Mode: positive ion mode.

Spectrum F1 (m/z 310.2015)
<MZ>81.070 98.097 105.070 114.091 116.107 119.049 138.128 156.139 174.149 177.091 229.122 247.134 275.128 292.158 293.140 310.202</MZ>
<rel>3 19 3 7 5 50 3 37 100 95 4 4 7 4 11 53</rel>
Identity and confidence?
Tentative composition C17H28NO4+. (p = 0.78). Elutes at 307 s.
Peaks:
  98.097 = C6H12N+
  114.091 = C6H12NO+ (loss of C11H16O3)
  116.107 = C6H14NO+ (loss of C11H14O3)
  119.049 = C8H7O+ (loss of C9H21NO3)
  156.139 = C9H18NO+ (loss of C8H10O3)
  174.149 = C9H20NO2+ (loss of C8H8O2)
  177.091 = C11H13O2+ (loss of C6H15NO2)
  229.122 = C15H17O2+ (loss of C2H11NO2)
  247.134 = C15H19O3+ (loss of C2H9NO)
  310.202 = precursor

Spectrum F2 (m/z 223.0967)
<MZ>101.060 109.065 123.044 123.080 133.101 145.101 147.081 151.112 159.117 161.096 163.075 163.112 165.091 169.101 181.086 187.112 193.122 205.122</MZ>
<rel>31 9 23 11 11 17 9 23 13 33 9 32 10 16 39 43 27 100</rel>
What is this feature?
Likely formula C12H14O4 ([M+H]+, ion C12H15O4+). (p = 0.91). Elutes at 311 s.
Peaks:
  101.060 = C5H9O2+ (loss of C7H6O2)
  109.065 = C7H9O+ (loss of C5H6O3)
  123.044 = C7H7O2+ (loss of C5H8O2)
  133.101 = C10H13+ (loss of C2H2O4)
  145.101 = C11H13+ (loss of CH2O4)
  147.081 = C10H11O+ (loss of C2H4O3)
  151.112 = C10H15O+ (loss of C2O3)
  161.096 = C11H13O+ (loss of CH2O3)
  163.075 = C10H11O2+ (loss of C2H4O2)
  165.091 = C10H13O2+ (loss of C2H2O2)
  181.086 = C10H13O3+ (loss of C2H2O)

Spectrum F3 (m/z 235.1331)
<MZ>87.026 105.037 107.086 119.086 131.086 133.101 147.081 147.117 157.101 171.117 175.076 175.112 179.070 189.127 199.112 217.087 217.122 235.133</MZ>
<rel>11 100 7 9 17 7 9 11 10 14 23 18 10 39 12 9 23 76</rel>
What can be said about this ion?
Likely formula C14H18O3 ([M+H]+, ion C14H19O3+). (p = 0.83). Elutes at 330 s.
Peaks:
  107.086 = C8H11+ (loss of C6H8O3)
  119.086 = C9H11+ (loss of C5H8O3)
  131.086 = C10H11+ (loss of C4H8O3)
  133.101 = C10H13+ (loss of C4H6O3)
  147.081 = C10H11O+ (loss of C4H8O2)
  147.117 = C11H15+ (loss of C3H4O3)
  157.101 = C12H13+ (loss of C2H6O3)
  171.117 = C13H15+ (loss of CH2O2 + H2O)
  175.076 = C11H11O2+ (loss of C3H8O)
  175.112 = C12H15O+ (loss of C2H4O2)
  179.070 = C10H11O3+ (loss of C4H8)
  189.127 = C13H17O+ (loss of CH2O2)
  199.112 = C14H15O+ (loss of 2 H2O)
  217.122 = C14H17O2+ (loss of H2O)
  235.133 = precursor

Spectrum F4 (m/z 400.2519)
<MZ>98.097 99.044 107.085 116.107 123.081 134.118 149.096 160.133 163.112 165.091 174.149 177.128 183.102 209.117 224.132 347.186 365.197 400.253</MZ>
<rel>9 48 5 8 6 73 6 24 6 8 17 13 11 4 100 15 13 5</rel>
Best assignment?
Ranked ion formulas (unconfirmed): C21H38NO4S+ (90% of fragment height). Top candidate: [M+H]+ of C21H37NO4S. If C21H38NO4S+: peaks explained: 224.132 C9H22NO3S+, 209.117 C12H17O3+, 183.102 C10H15O3+, 177.128 C12H17O+, 174.149 C9H20NO2+, 165.091 C10H13O2+, 163.112 C11H15O+, 160.133 C8H18NO2+, 149.096 C10H13O+, 134.118 C6H16NO2+, 116.107 C6H14NO+, 107.085 C8H11+, 99.044 C5H7O2+, 98.097 C6H12N+. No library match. Elutes at 424 s.

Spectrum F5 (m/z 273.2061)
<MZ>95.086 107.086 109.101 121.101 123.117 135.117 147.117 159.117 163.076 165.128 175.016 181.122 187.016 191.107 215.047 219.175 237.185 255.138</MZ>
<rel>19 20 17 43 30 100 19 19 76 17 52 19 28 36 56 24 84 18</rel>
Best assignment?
Likely formula C15H28O4 ([M+H]+, ion C15H29O4+). (p = 0.87). Elutes at 464 s.
Peaks:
  95.086 = C7H11+ (loss of C8H18O4)
  107.086 = C8H11+ (loss of C7H18O4)
  109.101 = C8H13+ (loss of C7H16O4)
  123.117 = C9H15+ (loss of C6H14O4)
  135.117 = C10H15+ (loss of C5H14O4)
  147.117 = C11H15+ (loss of C4H14O4)
  159.117 = C12H15+ (loss of C3H14O4)
  219.175 = C15H23O+ (loss of 3 H2O)
  237.185 = C15H25O2+ (loss of 2 H2O)

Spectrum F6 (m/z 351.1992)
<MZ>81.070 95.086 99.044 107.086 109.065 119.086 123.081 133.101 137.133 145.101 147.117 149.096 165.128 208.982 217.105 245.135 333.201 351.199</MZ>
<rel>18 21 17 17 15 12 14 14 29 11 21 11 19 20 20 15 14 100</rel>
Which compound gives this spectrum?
Ranked ion formulas (unconfirmed): C20H31O3S+ (90% of fragment height). If C20H31O3S+: main product ions: 245.135 C16H21S+, 217.105 C14H17S+, 165.128 C11H17O+, 149.096 C10H13O+, 147.117 C11H15+, 145.101 C11H13+, 137.133 C10H17+, 133.101 C10H13+, 119.086 C9H11+, 109.065 C7H9O+, 107.086 C8H11+, 99.044 C5H7O2+, 95.086 C7H11+, 81.070 C6H9+. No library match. Elutes at 490 s.

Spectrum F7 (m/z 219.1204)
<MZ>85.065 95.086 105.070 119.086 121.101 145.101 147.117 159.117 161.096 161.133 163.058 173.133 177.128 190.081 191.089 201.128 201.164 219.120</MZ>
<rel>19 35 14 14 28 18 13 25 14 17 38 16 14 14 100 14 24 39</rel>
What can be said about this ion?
Tentative composition C14H19S+. (p = 0.54). Elutes at 492 s.
Peaks:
  95.086 = C7H11+ (loss of C7H8S)
  105.070 = C8H9+ (loss of C6H10S)
  119.086 = C9H11+ (loss of C5H8S)
  145.101 = C11H13+ (loss of C3H6S)
  147.117 = C11H15+ (loss of C3H4S)
  159.117 = C12H15+ (loss of C2H4S)
  161.133 = C12H17+ (loss of C2H2S)
  163.058 = C10H11S+ (loss of C4H8)
  173.133 = C13H17+ (loss of CH2S)
  190.081 = C12H14S+•
  191.089 = C12H15S+ (loss of C2H4)
  219.120 = precursor

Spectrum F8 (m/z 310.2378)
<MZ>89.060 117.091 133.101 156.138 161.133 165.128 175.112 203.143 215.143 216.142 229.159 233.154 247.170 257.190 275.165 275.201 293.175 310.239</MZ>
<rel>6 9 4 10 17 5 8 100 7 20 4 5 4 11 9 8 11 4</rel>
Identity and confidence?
Tentative composition C18H32NO3+. Much of the strong signal is not assigned to this ion. Elutes at 493 s.

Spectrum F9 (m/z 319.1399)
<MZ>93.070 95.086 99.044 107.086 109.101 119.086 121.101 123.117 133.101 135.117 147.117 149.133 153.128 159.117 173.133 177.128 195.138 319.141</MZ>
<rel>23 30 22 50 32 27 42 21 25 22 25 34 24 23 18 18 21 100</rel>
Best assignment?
Ranked ion formulas (unconfirmed): C14H23O8+ (88% of fragment height); C15H19N4O4+ (88% of fragment height). Top candidate: [M+H]+ of C14H22O8. If C14H23O8+: assigned ions: 195.138 C12H19O2+, 177.128 C12H17O+, 173.133 C13H17+, 159.117 C12H15+, 153.128 C10H17O+, 149.133 C11H17+, 147.117 C11H15+, 135.117 C10H15+, 133.101 C10H13+, 123.117 C9H15+, 119.086 C9H11+, 109.101 C8H13+, 107.086 C8H11+, 99.044 C5H7O2+, 95.086 C7H11+, 93.070 C7H9+. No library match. Elutes at 506 s.

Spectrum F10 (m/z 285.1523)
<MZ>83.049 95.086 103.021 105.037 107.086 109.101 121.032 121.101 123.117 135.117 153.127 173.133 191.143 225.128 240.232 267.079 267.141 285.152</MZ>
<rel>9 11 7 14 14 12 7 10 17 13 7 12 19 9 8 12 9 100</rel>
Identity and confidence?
Tentative composition C15H25O3S+. (p = 0.59). Elutes at 521 s.
Peaks:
  83.049 = C5H7O+
  95.086 = C7H11+ (loss of C8H14O3S)
  103.021 = C4H7OS+ (loss of C11H18O2)
  105.037 = C4H9OS+ (loss of C11H16O2)
  107.086 = C8H11+ (loss of C7H14O3S)
  109.101 = C8H13+ (loss of C7H12O3S)
  121.032 = C4H9O2S+ (loss of C11H16O)
  123.117 = C9H15+ (loss of C6H10O3S)
  135.117 = C10H15+ (loss of C5H10O3S)
  153.127 = C10H17O+ (loss of C5H8O2S)
  173.133 = C13H17+ (loss of C2H8O3S)
  191.143 = C13H19O+ (loss of C2H6O2S)
  267.141 = C15H23O2S+ (loss of H2O)
  285.152 = precursor
Possible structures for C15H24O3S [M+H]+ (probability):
  CC(=CCC1C(C)=CCS1(=O)=O)CCC(=O)C(C)C, p=0.09
  CC(=CCC1C(C)=CCS1(=O)=O)CCC1OC1(C)C, p=0.07
  CC1=CCS(=O)(=O)C1C(O)C1=C(C)CCCC1(C)C, p=0.05
  CC(C)=CCCC(C)=CC(O)C1C(C)=CCS1(=O)=O, p=0.03
  something else, p=0.76

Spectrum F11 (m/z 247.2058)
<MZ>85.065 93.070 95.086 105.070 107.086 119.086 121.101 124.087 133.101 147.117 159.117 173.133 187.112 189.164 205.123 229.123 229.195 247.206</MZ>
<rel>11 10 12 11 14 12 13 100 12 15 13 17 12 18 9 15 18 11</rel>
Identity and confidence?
Ion formula C17H27O+; adduct and structure open. (p = 0.97). Elutes at 542 s.
Peaks:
  85.065 = C5H9O+ (loss of C12H18)
  93.070 = C7H9+ (loss of C10H18O)
  95.086 = C7H11+ (loss of C10H16O)
  105.070 = C8H9+ (loss of C9H18O)
  107.086 = C8H11+ (loss of C9H16O)
  119.086 = C9H11+ (loss of C8H16O)
  133.101 = C10H13+ (loss of C7H14O)
  147.117 = C11H15+ (loss of C6H12O)
  159.117 = C12H15+ (loss of C5H12O)
  173.133 = C13H17+ (loss of C4H10O)
  189.164 = C14H21+ (loss of C3H6O)
  229.195 = C17H25+ (loss of H2O)
  247.206 = precursor

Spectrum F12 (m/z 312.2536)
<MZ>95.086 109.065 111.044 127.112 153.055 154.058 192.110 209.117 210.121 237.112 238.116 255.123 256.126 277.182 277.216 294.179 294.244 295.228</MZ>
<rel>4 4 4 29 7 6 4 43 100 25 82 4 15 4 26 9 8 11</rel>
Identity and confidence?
Likely formula C18H30O3 ([M+NH4]+, ion C18H34NO3+). Much of the strong signal is not assigned to this ion. Elutes at 561 s.

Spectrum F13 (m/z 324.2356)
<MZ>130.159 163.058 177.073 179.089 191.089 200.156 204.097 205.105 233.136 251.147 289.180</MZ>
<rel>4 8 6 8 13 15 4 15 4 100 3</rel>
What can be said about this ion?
Tentative composition C19H34NOS+. (p = 0.56). Elutes at 565 s.
Peaks:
  163.058 = C10H11S+ (loss of C9H23NO)
  177.073 = C11H13S+ (loss of C8H21NO)
  179.089 = C11H15S+ (loss of C8H19NO)
  251.147 = C15H23OS+ (loss of C4H11N)

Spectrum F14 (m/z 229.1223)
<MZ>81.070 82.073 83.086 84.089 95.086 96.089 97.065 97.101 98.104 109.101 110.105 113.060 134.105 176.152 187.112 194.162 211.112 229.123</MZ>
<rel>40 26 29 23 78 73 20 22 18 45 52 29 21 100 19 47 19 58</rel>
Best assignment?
Likely formula C15H16O2 ([M+H]+, ion C15H17O2+). Elutes at 568 s.

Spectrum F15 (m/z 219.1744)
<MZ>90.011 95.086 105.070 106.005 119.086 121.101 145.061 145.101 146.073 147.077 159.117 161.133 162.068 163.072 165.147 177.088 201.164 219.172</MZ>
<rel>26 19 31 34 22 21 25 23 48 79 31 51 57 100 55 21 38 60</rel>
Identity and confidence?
Ion formula C15H23O+; adduct and structure open. Elutes at 568 s.

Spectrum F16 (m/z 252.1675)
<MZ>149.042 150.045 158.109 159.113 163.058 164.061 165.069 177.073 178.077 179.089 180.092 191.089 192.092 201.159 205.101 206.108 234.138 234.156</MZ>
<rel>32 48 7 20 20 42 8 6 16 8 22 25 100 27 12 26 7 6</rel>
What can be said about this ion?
Tentative composition C15H23O3+. The selected precursor is its M+1 isotope peak. Elutes at 575 s.

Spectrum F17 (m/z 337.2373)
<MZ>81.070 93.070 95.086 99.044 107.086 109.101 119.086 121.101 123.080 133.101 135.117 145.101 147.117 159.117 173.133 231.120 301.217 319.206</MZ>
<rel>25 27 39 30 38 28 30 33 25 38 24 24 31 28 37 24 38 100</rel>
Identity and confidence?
Precursor loses 2 H2O to 301.217. Small ions: 173.133 C13H17+, 159.117 C12H15+, 147.117 C11H15+, 145.101 C11H13+, 135.117 C10H15+, 133.101 C10H13+, 119.086 C9H11+, 109.101 C8H13+, 107.086 C8H11+, 99.044 C5H7O2+, 95.086 C7H11+, 93.070 C7H9+, 81.070 C6H9+. No formula scored well. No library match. Elutes at 583 s.

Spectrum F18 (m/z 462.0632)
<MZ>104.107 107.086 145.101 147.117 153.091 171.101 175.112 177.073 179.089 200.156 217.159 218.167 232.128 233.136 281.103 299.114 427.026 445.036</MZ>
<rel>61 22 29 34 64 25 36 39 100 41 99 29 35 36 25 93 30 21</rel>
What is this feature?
Precursor loses NH3 to 445.036, H2O + NH3 to 427.026. Small ions: 147.117 C11H15+, 145.101 C11H13+, 107.086 C8H11+, 104.107 C5H14NO+. No formula scored well. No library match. Elutes at 586 s.

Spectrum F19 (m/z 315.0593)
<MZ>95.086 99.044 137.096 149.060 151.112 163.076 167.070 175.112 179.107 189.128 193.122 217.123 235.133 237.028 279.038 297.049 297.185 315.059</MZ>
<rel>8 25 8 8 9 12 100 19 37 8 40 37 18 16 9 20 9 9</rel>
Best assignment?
Tentative composition C14H20BrO3+. (p = 0.64). Elutes at 609 s.
Peaks:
  95.086 = C7H11+
  99.044 = C5H7O2+
  137.096 = C9H13O+ (loss of C5H7BrO2)
  149.060 = C9H9O2+ (loss of C5H11BrO)
  151.112 = C10H15O+ (loss of C4H5BrO2)
  163.076 = C10H11O2+ (loss of C4H9BrO)
  167.070 = C9H11O3+ (loss of C5H9Br)
  175.112 = C12H15O+ (loss of C2H5BrO2)
  179.107 = C11H15O2+ (loss of C3H5BrO)
  189.128 = C13H17O+ (loss of CH3BrO2)
  193.122 = C12H17O2+ (loss of C2H3BrO)
  217.123 = C14H17O2+ (loss of H3BrO)
  235.133 = C14H19O3+ (loss of HBr)
  237.028 = C12H14Br+ (loss of C2H6O3)
  279.038 = C14H16BrO+ (loss of 2 H2O)
  297.049 = C14H18BrO2+ (loss of H2O)
  315.059 = precursor
Possible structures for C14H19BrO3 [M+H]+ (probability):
  C=C1CC(O)C(Br)C(C)(C)C12CCC(=O)C1OC12, p=0.32
  something else, p=0.68

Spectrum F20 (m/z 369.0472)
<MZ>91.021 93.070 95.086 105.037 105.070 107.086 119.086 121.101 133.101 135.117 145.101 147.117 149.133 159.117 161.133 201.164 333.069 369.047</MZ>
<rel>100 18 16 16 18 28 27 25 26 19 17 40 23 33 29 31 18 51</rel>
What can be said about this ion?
Small ions: 161.133 C12H17+, 159.117 C12H15+, 149.133 C11H17+, 147.117 C11H15+, 145.101 C11H13+, 135.117 C10H15+, 133.101 C10H13+, 119.086 C9H11+, 107.086 C8H11+, 105.070 C8H9+, 95.086 C7H11+, 93.070 C7H9+. Ranked ion formulas (unconfirmed): C18H19Cl2O2S+ (86% of fragment height). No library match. Elutes at 613 s.

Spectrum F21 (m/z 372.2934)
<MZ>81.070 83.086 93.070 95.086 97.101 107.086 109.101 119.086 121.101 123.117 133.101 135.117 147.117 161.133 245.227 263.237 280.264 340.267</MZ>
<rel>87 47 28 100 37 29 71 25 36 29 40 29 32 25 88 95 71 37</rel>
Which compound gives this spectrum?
Tentative composition C21H42NO2S+. This spectrum alone may not be enough to confirm it. (p = 0.56). Elutes at 660 s.
Peaks:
  81.070 = C6H9+
  83.086 = C6H11+
  93.070 = C7H9+
  95.086 = C7H11+
  97.101 = C7H13+
  107.086 = C8H11+
  109.101 = C8H13+
  119.086 = C9H11+
  123.117 = C9H15+
  133.101 = C10H13+
  135.117 = C10H15+
  147.117 = C11H15+
  161.133 = C12H17+
  245.227 = C18H29+ (loss of C3H13NO2S)
  263.237 = C18H31O+ (loss of C3H11NOS)
  280.264 = C18H34NO+ (loss of C3H8OS)
  340.267 = C20H38NOS+ (loss of CH4O)
Possible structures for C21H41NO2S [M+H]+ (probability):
  CCCCCCCCCCCCCCCCCC1NC(C(=O)O)CS1 (in silico), p=0.12
  something else, p=0.88

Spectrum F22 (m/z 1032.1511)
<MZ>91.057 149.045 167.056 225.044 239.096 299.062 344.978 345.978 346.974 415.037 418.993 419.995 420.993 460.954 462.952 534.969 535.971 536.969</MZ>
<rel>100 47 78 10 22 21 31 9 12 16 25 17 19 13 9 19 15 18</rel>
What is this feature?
Likely siloxane background ion. (p = 0.95). Elutes at 767 s.

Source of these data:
Source given for the study: environmental samples
Acquired on: Q Exactive
Preparation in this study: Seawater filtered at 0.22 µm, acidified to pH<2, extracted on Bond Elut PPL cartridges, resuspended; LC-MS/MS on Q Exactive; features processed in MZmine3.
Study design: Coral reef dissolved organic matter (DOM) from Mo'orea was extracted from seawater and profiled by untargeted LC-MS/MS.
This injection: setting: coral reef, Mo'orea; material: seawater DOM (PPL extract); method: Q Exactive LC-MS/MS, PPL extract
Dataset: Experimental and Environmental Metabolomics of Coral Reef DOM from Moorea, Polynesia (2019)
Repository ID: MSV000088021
